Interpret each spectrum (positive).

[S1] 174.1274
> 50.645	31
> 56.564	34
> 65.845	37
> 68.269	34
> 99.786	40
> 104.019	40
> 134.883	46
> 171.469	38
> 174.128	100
The ion is C12H16N+. A better scan would help confirm this. Some main peaks are unassigned, so the spectrum may be mixed. Elutes at 31.9 min. Energy setting: 53.

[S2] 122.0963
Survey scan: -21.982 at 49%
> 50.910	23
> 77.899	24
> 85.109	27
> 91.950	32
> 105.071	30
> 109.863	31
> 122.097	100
Tentative composition C8H12N+. Some main peaks are unassigned, so the spectrum may be mixed. Elutes at 31.8 min. Energy setting: 53.

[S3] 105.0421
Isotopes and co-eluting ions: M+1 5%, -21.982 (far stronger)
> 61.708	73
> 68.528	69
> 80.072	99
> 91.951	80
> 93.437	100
The ion is C4H6N2Na+. Another ion of the same compound would help confirm this. Some main peaks are unassigned, so the spectrum may be mixed. Elutes at 31.9 min. Energy setting: 53.

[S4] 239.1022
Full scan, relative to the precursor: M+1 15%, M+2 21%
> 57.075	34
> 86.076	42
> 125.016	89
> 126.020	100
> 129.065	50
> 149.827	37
The ion is C13H17ClNO+. What was isolated is the M+1 isotope of that ion. Elutes at 32.0 min. Energy setting: 53.

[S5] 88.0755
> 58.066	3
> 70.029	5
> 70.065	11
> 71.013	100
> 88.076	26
Likely formula C4H9NO ([M+H]+, ion C4H10NO+). Some main peaks are unassigned, so the spectrum may be mixed. The spectrum may be mixed. Elutes at 32.0 min. Energy setting: 53.

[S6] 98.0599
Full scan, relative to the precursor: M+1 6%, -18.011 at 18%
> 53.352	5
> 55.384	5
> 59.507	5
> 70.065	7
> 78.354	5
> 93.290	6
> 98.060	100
The ion is C5H8NO+. A better scan would help confirm this. Elutes at 31.9 min. Energy setting: 53.

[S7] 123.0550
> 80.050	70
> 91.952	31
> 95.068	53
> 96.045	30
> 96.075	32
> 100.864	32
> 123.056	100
Likely formula C6H6N2O ([M+H]+, ion C6H7N2O+). The spectrum may be mixed. Elutes at 32.0 min. Energy setting: 53.

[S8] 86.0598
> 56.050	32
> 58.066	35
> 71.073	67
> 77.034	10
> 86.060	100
Likely formula C4H7NO ([M+H]+, ion C4H8NO+). Elutes at 32.0 min. Energy setting: 53.

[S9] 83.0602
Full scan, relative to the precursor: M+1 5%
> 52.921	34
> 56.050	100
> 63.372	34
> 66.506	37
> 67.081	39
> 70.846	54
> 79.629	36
Likely formula C4H6N2 ([M+H]+, ion C4H7N2+). Some main peaks are unassigned, so the spectrum may be mixed. Elutes at 31.9 min. Energy setting: 53.

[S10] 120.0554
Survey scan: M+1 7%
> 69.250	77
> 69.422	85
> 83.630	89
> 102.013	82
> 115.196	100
Tentative composition C6H6N3+. A better scan would help confirm this. Some main peaks are unassigned, so the spectrum may be mixed. Elutes at 31.9 min. Energy setting: 53.

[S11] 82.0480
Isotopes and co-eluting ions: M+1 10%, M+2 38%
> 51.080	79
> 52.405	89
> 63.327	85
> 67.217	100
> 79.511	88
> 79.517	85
The ion is C4H5N2+. What was isolated is the M+1 isotope of that ion. Elutes at 31.9 min. Energy setting: 53.

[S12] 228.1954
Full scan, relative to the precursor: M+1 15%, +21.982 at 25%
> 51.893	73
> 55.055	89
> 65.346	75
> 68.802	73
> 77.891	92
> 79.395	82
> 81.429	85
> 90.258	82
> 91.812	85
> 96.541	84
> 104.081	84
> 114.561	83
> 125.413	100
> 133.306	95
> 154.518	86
The ion is C13H26NO2+. Some main peaks are unassigned, so the spectrum may be mixed. Elutes at 32.0 min. Energy setting: 53.

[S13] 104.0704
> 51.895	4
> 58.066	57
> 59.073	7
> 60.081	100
Likely formula C4H9NO2 ([M+H]+, ion C4H10NO2+). The spectrum may be mixed. Elutes at 32.0 min. Energy setting: 53.
Peak formulas, by exact mass: 58.066 C3H8N+ loss of CH2O2; 60.081 C3H10N+ loss of CO2

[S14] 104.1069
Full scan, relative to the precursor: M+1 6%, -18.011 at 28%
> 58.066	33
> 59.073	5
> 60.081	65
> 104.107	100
Tentatively Choline, C[N+](C)(C)CCO (C5H14NO, [M]+). Likely class: Organonitrogen compounds. Elutes at 32.0 min. Energy setting: 53.
Peak formulas, by exact mass: 58.066 C3H8N+ loss of C2H6O; 60.081 C3H10N+ loss of C2H4O; 104.107 C5H14NO+ precursor
Possible structures for C5H14NO [M]+ (probability): 0.67 Choline, C[N+](C)(C)CCO; 0.33 something else

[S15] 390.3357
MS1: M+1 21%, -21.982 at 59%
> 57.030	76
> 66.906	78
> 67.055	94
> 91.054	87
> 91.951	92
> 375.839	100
Tentative composition C25H44NO2+. A better scan would help confirm this. Some main peaks are unassigned, so the spectrum may be mixed. Elutes at 31.9 min. Energy setting: 53.

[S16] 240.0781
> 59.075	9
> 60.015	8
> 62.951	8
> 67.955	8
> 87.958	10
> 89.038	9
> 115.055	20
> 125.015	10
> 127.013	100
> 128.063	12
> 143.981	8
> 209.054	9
Tentative composition C12H15ClNO2+. This spectrum alone may not be enough to confirm it. Some main peaks are unassigned, so the spectrum may be mixed. The spectrum may be mixed. Elutes at 31.8 min. Energy setting: 53.

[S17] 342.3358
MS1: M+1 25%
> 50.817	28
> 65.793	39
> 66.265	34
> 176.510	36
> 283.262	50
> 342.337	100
The ion is C21H44NO2+. A better scan would help confirm this. Elutes at 31.9 min. Energy setting: 53.

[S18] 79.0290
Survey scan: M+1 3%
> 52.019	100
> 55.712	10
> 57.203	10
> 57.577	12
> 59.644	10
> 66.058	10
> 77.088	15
Tentative composition C4H3N2+. Elutes at 31.9 min. Energy setting: 53.
Peak formulas, by exact mass: 52.019 C3H2N+ loss of HCN
Possible structures for C4H2N2 [M+H]+ (probability): 0.14 fumaronitrile, N#CC=CC#N; 0.86 something else

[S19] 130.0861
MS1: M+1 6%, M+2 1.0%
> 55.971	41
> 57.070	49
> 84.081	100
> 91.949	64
Likely formula C6H11NO2 ([M+H]+, ion C6H12NO2+). Likely class: Carboxylic acids and derivatives. Elutes at 31.9 min. Energy setting: 53.
Peak formulas, by exact mass: 57.070 C4H9+ loss of C2H3NO2; 84.081 C5H10N+ loss of CH2O2
Possible structures for C6H11NO2 [M+H]+ (probability): 0.10 Pipecolic acid, O=C(O)C1CCCCN1; 0.03 4-Methyl-2-pyroolidine carboxylic acid, CC1CNC(C(=O)O)C1; 0.03 cycloleucine, NC1(C(=O)O)CCCC1; 0.84 something else

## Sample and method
Organism: Rattus norvegicus
Mass spectrometer: Thermo Q Exactive Orbitrap
Health: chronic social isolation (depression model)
Treatment: vehicle (saline)
Material: serum
Time: 3 weeks treatment
Sample metadata: group: Chronic social isolation; chromatography: HILIC; SeQuant ZIC-HILIC (150 x 2.1mm,5um)
Dataset: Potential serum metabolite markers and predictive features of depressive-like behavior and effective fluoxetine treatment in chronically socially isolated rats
